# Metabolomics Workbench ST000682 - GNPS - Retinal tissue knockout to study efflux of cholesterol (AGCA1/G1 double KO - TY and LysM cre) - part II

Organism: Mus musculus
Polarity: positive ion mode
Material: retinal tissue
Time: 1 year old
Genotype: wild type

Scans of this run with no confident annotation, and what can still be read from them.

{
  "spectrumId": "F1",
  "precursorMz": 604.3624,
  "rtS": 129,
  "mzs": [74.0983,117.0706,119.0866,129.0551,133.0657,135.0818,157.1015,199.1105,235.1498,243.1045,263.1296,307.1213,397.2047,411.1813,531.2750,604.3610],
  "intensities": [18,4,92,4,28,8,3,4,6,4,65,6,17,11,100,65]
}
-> By mass alone: 135.0818 C9H11O+, 119.0866 C9H11+. Candidate ion formulas, none certain: C30H55NO9P+ 0.17; C37H50NO6+ 0.14.

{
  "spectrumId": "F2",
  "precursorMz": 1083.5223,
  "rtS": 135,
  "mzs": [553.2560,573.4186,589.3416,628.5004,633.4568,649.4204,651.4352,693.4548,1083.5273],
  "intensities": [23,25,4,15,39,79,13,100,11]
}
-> Best ion formula, uncertain: C66H76NaO12+. Another ion of the same compound would help confirm this.

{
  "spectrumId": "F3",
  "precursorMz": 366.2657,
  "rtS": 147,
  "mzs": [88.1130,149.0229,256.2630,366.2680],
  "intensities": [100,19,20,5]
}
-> Candidate ion formulas, none certain: C21H36NO4+ 0.54. Under C21H36NO4+: assigned ions: 149.0229 C8H5O3+, 88.1130 C5H14N+.

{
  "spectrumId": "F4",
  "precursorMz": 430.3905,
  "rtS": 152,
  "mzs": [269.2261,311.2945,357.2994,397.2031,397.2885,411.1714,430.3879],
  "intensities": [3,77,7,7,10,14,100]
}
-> Best ion formula, uncertain: C25H52NO4+.
Annotated peaks: 430.3879 precursor; 357.2994 C21H41O4+ (loss of C4H11N); 311.2945 C20H39O2+

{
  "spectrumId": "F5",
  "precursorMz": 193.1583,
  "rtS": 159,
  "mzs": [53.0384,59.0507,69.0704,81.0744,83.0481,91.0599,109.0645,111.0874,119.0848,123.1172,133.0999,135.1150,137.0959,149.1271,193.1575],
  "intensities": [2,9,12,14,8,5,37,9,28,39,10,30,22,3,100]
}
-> Likely formula C13H20O ([M+H]+, ion C13H21O+).
Annotated peaks: 193.1575 precursor; 137.0959 C9H13O+ (loss of C4H8); 123.1172 C9H15+ (loss of C4H6O); 119.0848 C9H11+ (loss of C4H10O); 109.0645 C7H9O+ (loss of C6H12); 83.0481 C5H7O+; 69.0704 C5H9+; 53.0384 C4H5+
Chance of each structure for C13H20O [M+H]+: 0.15 beta-ionone, CC(=O)C=CC1=C(C)CCCC1(C)C; 0.13 Ionone, CC(=O)C=CC1C(C)=CCCC1(C)C; 0.08 6,10-dimethylundeca-1,5,10-trien-1-one, C=C(C)CCCC(C)=CCCC=C=O; 0.08 pseudoionone, CC(=O)C=CC=C(C)CCC=C(C)C; 0.56 not listed

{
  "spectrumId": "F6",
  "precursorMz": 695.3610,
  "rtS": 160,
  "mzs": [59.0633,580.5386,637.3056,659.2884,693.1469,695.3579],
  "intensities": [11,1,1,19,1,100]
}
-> Best ion formula, uncertain: C35H57N2O8P2+. Another ion of the same compound would help confirm this.

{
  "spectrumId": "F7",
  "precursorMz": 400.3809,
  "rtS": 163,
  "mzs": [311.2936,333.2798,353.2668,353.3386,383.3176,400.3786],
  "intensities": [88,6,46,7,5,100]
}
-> Best ion formula, uncertain: C24H50NO3+. This scan alone may not settle the call.
Annotated peaks: 400.3786 precursor; 311.2936 C20H39O2+ (loss of C4H11NO)
Chance of each structure for C24H50NO3 [M]+: 0.11 2-hydroxyethyl-dimethyl-(2-octadecanoyloxyethyl)azanium, CCCCCCCCCCCCCCCCCC(=O)OCC[N+](C)(C)CCO; 0.89 not listed

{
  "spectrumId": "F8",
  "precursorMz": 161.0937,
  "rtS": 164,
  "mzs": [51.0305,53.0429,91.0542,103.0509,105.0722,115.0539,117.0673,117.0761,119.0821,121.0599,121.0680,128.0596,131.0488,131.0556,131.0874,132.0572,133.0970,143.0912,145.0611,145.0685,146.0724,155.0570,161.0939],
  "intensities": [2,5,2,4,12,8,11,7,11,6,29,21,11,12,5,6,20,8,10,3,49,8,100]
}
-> Losses from the precursor: C2H2O to 119.0821. By mass alone: 133.0970 C5H13N2O2+.

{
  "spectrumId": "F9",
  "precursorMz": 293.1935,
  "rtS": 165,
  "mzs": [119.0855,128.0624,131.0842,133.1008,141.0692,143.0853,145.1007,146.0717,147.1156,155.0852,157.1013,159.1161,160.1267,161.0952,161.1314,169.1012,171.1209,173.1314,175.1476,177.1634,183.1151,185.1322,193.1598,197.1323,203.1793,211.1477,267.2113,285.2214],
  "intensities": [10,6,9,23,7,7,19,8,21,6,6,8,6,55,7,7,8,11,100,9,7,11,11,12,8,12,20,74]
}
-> By mass alone: 119.0855 C9H11+.

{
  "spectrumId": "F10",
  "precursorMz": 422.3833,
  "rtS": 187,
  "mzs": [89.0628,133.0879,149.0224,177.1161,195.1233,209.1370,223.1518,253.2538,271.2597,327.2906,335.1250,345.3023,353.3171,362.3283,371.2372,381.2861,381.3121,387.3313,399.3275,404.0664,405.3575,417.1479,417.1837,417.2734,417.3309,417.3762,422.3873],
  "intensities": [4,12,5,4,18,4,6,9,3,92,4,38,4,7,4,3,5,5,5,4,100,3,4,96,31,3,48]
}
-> Best ion formula, uncertain: C23H52NO5+. The call may need more than this one scan.
Annotated peaks: 422.3873 precursor; 405.3575 C23H49O5+ (loss of NH3); 362.3283 C20H44NO4+ (loss of C3H8O); 345.3023 C20H41O4+ (loss of C3H11NO); 327.2906 C20H39O3+ (loss of C3H13NO2); 209.1370 C9H21O5+; 195.1233 C8H19O5+
Chance of each structure for C23H48O5 [M+NH4]+: 0.26 2-[2-[2-(2-pentadecoxyethoxy)ethoxy]ethoxy]ethanol, CCCCCCCCCCCCCCCOCCOCCOCCOCCO; 0.74 not listed

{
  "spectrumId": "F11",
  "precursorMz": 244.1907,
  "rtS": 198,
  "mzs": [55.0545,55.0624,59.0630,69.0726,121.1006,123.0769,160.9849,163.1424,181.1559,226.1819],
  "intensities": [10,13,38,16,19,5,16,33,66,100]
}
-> The ion is C13H26NO3+. Much of the strong signal is not assigned to this ion.

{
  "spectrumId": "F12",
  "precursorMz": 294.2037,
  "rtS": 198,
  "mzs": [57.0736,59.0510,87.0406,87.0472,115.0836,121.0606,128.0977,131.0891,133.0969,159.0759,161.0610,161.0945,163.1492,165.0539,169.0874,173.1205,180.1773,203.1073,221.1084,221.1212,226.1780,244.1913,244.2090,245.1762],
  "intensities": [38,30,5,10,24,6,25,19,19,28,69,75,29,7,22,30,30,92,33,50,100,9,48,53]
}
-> By mass alone: 133.0969 C5H13N2O2+.

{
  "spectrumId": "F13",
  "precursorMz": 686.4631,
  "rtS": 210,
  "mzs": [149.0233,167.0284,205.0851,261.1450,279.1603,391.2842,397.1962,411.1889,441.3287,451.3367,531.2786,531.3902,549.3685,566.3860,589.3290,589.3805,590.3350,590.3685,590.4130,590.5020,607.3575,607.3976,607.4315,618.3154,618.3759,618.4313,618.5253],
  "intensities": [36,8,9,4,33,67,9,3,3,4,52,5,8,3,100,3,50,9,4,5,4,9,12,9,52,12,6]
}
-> Best ion formula, uncertain: C40H64NO8+. Another ion of the same compound would help confirm this.

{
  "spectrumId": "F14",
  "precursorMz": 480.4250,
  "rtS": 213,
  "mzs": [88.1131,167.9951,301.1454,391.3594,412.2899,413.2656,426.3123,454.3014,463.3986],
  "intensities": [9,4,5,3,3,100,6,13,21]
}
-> Best ion formula, uncertain: C26H58NO6+. The call may need more than this one scan. Much of the strong signal is not assigned to this ion.

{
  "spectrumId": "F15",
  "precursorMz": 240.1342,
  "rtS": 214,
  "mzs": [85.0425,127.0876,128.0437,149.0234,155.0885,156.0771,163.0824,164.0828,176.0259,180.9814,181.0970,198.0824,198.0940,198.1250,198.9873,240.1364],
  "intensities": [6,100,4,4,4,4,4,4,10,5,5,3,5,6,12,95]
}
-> By mass alone: 127.0876 C6H11N2O+. Candidate ion formulas, none certain: C11H18N3O3+ 0.10.

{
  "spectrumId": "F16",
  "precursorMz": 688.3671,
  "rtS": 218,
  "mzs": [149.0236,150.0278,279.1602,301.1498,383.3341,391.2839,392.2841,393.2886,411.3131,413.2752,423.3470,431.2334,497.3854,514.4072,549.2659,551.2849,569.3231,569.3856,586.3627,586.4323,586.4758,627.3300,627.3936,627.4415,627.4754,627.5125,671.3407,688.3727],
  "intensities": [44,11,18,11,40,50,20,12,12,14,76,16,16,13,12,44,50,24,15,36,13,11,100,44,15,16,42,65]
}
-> Losses from the precursor: NH3 to 671.3407. Candidate ion formulas, none certain: C32H59NNaO11S+ 0.10.

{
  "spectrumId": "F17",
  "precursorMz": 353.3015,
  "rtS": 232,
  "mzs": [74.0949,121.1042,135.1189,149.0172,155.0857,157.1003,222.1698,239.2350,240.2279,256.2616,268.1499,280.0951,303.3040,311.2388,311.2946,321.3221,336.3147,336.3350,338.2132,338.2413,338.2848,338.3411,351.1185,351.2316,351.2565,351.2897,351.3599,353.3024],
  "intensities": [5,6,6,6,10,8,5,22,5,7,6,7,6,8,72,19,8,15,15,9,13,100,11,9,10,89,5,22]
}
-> Best ion formula, uncertain: C20H42NaO3+. Another ion of the same compound would help confirm this.

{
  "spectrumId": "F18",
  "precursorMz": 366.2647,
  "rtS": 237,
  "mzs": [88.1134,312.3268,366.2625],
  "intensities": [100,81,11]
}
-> Best ion formula, uncertain: C21H36NO4+.
Annotated peaks: 366.2625 precursor; 88.1134 C5H14N+
Chance of each structure for C21H32O4 [M+NH4]+: 0.10 CC(=O)C1(O)CCC2C3CCC4CC(O)CCC4(C)C3C(=O)CC21C; 0.90 not listed

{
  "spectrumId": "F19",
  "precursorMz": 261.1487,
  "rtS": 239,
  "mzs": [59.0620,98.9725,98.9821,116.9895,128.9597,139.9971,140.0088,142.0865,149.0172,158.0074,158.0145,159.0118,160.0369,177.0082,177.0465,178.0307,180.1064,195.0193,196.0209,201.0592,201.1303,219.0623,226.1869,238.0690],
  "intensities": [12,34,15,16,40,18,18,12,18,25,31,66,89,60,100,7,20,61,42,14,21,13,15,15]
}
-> Best ion formula, uncertain: C16H21O3+. Another ion of the same compound would help confirm this. Much of the strong signal is not assigned to this ion.
